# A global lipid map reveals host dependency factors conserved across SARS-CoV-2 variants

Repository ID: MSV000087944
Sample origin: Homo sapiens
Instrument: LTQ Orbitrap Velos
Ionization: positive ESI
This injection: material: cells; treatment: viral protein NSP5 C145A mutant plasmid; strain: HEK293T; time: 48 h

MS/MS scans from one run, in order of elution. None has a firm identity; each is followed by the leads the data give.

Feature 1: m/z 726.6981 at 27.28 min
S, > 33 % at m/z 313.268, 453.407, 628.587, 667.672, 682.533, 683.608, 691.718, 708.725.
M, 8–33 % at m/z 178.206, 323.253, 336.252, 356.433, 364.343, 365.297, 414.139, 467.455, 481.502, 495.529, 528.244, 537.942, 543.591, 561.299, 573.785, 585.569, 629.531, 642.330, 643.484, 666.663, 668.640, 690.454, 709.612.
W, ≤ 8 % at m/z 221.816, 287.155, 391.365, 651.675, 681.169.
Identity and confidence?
Tentative composition C45H92NO5+. Some main peaks are unassigned, so the spectrum may be mixed.

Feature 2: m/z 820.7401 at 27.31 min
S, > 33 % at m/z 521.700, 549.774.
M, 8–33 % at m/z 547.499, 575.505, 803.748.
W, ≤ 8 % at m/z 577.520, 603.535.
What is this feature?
Tentative composition C51H98NO6+.

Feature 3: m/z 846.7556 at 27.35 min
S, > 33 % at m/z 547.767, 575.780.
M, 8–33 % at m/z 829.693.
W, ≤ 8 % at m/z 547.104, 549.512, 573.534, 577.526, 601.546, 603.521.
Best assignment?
Tentative composition C53H100NO6+. This scan alone may not settle the call. Some main peaks are unassigned, so the spectrum may be mixed.

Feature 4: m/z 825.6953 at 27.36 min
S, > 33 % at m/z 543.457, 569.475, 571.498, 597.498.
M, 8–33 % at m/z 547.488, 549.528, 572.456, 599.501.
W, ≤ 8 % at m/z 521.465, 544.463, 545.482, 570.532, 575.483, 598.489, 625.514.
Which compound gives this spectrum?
The ion is C51H94NaO6+. This scan alone may not settle the call.

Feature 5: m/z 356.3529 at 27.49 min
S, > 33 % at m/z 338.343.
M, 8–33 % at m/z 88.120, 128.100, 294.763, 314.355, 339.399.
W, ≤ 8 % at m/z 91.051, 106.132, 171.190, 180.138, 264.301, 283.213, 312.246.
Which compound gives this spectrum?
Ion C22H46NO2+, likely [M+H]+ of C22H45NO2; structure open.
Peak assignments: 338.343 C22H44NO+ (H2O lost)

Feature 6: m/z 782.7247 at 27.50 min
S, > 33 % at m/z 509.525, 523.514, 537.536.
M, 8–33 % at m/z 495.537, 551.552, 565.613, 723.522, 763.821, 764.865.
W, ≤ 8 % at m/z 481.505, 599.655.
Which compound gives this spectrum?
Tentative composition C48H96NO6+. This scan alone may not settle the call.

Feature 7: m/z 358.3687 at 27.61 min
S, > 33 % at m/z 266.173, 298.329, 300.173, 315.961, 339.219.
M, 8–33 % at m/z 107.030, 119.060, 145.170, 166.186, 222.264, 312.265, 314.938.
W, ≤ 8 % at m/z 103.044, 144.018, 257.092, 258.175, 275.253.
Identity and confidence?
Tentative composition C22H48NO2+. This scan alone may not settle the call.

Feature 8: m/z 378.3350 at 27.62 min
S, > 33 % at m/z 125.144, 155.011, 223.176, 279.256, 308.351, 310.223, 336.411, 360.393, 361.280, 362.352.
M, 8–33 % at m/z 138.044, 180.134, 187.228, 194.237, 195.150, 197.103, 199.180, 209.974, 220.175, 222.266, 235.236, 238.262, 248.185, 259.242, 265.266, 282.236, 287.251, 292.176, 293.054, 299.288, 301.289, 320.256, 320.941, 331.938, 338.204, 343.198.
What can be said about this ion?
The ion is C22H45NNaO2+. Another ion of the same compound would help confirm this. Some main peaks are unassigned, so the spectrum may be mixed.

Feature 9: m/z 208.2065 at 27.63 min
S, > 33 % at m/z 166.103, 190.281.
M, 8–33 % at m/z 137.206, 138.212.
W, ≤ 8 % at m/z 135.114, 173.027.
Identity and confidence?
Tentative composition C14H26N+. Some main peaks are unassigned, so the spectrum may be mixed.

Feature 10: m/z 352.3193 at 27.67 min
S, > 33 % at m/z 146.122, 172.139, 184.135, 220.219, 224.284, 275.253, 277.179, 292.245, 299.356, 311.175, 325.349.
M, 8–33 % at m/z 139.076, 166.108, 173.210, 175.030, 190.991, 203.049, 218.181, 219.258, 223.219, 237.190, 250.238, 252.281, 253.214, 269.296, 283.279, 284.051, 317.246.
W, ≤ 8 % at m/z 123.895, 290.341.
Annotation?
Tentative composition C20H43NNaO2+. Another ion of the same compound would help confirm this. Some main peaks are unassigned, so the spectrum may be mixed.

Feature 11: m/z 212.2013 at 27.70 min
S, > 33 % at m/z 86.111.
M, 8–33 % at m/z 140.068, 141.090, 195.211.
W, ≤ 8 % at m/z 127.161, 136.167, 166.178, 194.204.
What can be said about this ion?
Tentative composition C13H26NO+. Some main peaks are unassigned, so the spectrum may be mixed.

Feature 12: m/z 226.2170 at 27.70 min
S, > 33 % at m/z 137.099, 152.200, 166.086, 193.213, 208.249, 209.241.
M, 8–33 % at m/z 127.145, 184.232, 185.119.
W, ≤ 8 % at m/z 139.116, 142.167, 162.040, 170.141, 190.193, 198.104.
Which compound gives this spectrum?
Tentative composition C14H28NO+. This scan alone may not settle the call. Some main peaks are unassigned, so the spectrum may be mixed.

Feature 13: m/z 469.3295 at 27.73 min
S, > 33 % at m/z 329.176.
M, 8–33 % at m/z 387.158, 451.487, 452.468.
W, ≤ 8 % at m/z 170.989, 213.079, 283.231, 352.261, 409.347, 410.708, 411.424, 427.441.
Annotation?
Tentative composition C28H46NaO4+. This scan alone may not settle the call. Some main peaks are unassigned, so the spectrum may be mixed.

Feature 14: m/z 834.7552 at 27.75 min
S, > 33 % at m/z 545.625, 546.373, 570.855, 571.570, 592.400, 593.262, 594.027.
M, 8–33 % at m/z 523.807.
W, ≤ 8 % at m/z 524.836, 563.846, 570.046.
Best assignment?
Tentative composition C52H100NO6+. Some main peaks are unassigned, so the spectrum may be mixed.

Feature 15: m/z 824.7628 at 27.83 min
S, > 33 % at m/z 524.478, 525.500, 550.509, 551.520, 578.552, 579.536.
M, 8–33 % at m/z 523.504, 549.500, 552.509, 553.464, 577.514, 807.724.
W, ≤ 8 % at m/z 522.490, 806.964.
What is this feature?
Tentative composition C51H100NO6+. What was isolated is the M+2 isotope of that ion.

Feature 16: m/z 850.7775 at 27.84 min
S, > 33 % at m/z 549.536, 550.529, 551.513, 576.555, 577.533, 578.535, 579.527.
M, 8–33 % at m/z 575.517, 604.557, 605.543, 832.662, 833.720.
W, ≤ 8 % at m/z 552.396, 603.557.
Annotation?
The ion is C53H102NO6+. What was isolated is the M+2 isotope of that ion.
